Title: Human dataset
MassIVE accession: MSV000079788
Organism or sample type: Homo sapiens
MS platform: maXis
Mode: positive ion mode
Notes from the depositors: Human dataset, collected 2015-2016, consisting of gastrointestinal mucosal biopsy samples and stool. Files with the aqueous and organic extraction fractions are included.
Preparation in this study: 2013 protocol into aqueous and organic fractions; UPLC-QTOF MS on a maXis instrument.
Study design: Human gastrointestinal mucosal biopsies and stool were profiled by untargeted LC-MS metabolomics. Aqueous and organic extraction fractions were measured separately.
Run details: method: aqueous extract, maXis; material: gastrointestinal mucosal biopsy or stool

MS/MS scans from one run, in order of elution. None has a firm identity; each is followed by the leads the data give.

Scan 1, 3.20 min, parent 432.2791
intense, > 30 % | 133.0859 [C6H13O3+]; 177.1111 [C8H17O4+]
moderate, 5–30 % | 89.0592 [C4H9O2+]; 110.0723; 120.0780; 129.1020; 131.0699 [C6H11O3+]; 134.0908; 136.0637; 173.1284; 178.1139; 201.1261 [C14H17O+]; 212.1041; 221.1378 [C10H21O5+]; 239.1481 [C10H23O6+]; 327.1963; 415.2533 [C18H39O10+]; 416.2522
-> Composition C18H42NO10+; not identified further. A better scan would help confirm this.

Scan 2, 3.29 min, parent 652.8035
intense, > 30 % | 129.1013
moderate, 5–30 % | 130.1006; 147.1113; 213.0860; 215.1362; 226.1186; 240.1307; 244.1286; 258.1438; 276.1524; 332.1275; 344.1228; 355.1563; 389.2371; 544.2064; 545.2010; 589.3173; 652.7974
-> No annotation.

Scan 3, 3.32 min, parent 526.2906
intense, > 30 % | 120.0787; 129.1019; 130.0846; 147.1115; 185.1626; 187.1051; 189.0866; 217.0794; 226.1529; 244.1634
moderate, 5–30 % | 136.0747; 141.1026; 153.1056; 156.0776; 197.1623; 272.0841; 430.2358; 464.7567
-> Small ions: 147.1115 C6H15N2O2+.

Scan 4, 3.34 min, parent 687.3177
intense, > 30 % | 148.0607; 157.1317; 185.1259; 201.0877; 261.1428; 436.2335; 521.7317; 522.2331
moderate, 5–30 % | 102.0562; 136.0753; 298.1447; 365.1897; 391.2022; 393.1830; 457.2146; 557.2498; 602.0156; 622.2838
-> Small ions: 102.0562 C4H8NO2+.

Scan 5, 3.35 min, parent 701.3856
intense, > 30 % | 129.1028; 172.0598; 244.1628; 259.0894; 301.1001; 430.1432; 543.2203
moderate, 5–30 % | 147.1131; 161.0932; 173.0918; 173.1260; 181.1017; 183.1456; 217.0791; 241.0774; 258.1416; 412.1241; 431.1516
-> Small ions: 129.1028 C6H13N2O+.

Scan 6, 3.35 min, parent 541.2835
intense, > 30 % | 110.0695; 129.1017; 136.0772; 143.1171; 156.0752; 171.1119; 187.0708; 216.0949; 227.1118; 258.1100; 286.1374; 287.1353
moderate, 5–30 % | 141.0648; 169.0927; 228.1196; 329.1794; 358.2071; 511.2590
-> No confident match or formula.

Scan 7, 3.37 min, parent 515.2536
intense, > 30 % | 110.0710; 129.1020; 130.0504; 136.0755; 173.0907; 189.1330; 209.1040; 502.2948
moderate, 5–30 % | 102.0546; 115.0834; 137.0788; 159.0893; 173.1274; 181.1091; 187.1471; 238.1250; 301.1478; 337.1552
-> Small ions: 130.0504 C5H8NO3+, 102.0546 C4H8NO2+.

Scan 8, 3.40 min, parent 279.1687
intense, > 30 % | 120.0801 [C8H10N+]; 149.0236 [C8H5O3+]
moderate, 5–30 % | 103.0543 [C8H7+]; 121.0841
faint, ≤ 5 % | 118.0644 [C8H8N+]; 121.0278 [C7H5O2+]
-> Likely formula C15H22N2O3 ([M+H]+, ion C15H23N2O3+). A better scan would help confirm this.

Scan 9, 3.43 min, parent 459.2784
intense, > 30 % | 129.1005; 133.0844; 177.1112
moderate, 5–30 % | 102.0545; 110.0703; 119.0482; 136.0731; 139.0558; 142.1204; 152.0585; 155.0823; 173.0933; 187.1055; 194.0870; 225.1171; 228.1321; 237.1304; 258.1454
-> Small ions: 102.0545 C4H8NO2+.

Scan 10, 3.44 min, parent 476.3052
intense, > 30 % | 133.0854 [C6H13O3+ (piece *CCOCCOCCO)]; 177.1107 [C8H17O4+ (piece *CCOCCOCCOCCO)]
moderate, 5–30 % | 89.0598 [C4H9O2+ (piece *CCOCCO)]; 110.0716; 120.0805; 129.1029; 134.0887; 136.0751; 169.0944; 173.1275; 221.1376 [C10H21O5+ (piece *CCOCCOCCOCCOCCO)]; 459.2803 [C20H43O11+]
faint, ≤ 5 % | 104.0516; 131.0690 [C6H11O3+]; 141.1034; 156.0757; 183.1503; 227.0986
-> Likely decaethylene glycol, OCCOCCOCCOCCOCCOCCOCCOCCOCCOCCO (C20H42O11, [M+NH4]+).
Ranked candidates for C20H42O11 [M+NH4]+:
decaethylene glycol, OCCOCCOCCOCCOCCOCCOCCOCCOCCOCCO: 0.85
other: 0.15

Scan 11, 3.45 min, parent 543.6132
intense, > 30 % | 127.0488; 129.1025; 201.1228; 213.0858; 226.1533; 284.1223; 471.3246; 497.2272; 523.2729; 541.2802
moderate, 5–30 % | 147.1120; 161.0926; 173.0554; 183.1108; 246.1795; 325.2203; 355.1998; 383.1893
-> Small ions: 147.1120 C6H15N2O2+.

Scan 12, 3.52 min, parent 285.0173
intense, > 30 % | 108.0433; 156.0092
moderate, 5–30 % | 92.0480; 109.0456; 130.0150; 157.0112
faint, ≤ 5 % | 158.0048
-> Tentatively Sulfachloropyridazine, Nc1ccc(S(=O)(=O)Nc2ccc(Cl)nn2)cc1 (C10H9ClN4O2S, [M+H]+). Class: Benzene and substituted derivatives.
Ranked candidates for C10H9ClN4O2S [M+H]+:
Sulfachloropyridazine, Nc1ccc(S(=O)(=O)Nc2ccc(Cl)nn2)cc1: 0.65
Sulfaclozine, Nc1ccc(S(=O)(=O)Nc2cncc(Cl)n2)cc1: 0.05
other: 0.30

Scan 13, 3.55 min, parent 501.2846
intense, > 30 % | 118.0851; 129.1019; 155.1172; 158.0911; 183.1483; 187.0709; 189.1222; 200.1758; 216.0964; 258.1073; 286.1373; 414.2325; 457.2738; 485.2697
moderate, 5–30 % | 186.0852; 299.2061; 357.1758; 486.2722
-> Small ions: 118.0851 C5H12NO2+.

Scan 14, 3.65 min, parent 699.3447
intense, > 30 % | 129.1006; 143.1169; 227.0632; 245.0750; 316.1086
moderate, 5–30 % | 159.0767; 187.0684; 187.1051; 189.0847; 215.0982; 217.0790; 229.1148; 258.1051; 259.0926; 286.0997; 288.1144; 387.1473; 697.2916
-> Unknown.

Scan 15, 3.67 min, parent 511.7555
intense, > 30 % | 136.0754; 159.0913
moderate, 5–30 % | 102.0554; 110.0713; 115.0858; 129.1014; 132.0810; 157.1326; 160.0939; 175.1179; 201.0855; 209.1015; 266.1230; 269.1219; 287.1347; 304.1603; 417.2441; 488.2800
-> Small ions: 159.0913 C10H11N2+, 132.0810 C9H10N+, 115.0858 C5H11N2O+, 102.0554 C4H8NO2+.

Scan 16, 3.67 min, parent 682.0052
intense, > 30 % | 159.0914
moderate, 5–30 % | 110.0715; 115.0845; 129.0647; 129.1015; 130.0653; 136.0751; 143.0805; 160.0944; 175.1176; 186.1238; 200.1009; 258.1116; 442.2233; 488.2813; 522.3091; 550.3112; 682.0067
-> Small ions: 159.0914 C10H11N2+, 130.0653 C9H8N+.

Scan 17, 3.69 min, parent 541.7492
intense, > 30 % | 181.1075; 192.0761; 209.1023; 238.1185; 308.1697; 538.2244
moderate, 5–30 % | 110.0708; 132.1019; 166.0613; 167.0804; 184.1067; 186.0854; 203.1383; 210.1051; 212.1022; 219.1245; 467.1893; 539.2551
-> Unassigned.

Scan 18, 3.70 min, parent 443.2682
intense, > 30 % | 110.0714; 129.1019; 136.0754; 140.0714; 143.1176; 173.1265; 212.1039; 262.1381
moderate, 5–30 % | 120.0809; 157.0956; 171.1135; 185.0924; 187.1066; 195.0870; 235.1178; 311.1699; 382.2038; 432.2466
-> Small ions: 140.0714 C7H10NO2+, 120.0809 C8H10N+.

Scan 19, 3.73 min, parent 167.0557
intense, > 30 % | 133.0143 [C4H5O5+]; 151.0245 [C4H7O6+]; 152.0258
moderate, 5–30 % | 72.0509; 75.9978; 99.9379; 104.9837; 115.0030 [C4H3O4+]; 116.0028; 132.9637; 134.0171; 135.0118; 139.0616; 149.0452 [C5H9O5+]; 150.0447; 153.0201; 154.0164; 167.0557 [C5H11O6+ precursor]
-> Tentative composition C5H11O6+. A better scan would help confirm this.
Ranked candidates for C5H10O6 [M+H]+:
Xylonic acid, O=C(O)C(O)C(O)C(O)CO: 0.19
Xylan,Birch, OC1OC(O)C(O)C(O)C1O: 0.03
other: 0.78

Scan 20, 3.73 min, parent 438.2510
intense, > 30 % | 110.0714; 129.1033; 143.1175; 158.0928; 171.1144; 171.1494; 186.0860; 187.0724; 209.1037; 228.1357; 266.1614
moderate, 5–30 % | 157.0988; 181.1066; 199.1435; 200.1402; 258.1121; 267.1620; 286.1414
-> Small ions: 129.1033 C6H13N2O+.

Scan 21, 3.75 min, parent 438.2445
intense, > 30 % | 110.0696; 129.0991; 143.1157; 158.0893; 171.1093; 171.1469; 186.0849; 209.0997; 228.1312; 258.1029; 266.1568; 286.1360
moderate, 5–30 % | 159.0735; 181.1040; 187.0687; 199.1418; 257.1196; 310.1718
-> No confident match or formula.

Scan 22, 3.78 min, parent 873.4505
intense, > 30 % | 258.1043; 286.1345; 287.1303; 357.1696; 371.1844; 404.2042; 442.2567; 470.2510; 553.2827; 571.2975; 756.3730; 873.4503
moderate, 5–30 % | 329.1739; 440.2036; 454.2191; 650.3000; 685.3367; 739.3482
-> No annotation.

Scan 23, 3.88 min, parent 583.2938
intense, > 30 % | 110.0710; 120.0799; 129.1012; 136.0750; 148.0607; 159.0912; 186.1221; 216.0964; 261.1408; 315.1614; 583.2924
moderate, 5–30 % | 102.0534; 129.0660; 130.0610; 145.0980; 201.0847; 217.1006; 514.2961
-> Small ions: 159.0912 C10H11N2+.

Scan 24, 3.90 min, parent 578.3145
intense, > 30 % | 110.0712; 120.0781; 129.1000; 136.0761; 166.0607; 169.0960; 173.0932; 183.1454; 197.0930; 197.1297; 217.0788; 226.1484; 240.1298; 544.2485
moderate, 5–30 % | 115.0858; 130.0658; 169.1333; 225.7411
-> Small ions: 130.0658 C9H8N+, 115.0858 C5H11N2O+.

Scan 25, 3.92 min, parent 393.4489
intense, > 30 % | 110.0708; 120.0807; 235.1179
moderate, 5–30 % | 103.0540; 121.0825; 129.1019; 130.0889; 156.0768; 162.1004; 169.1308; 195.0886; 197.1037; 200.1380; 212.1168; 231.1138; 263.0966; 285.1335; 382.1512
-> Small ions: 120.0807 C8H10N+, 103.0540 C8H7+.
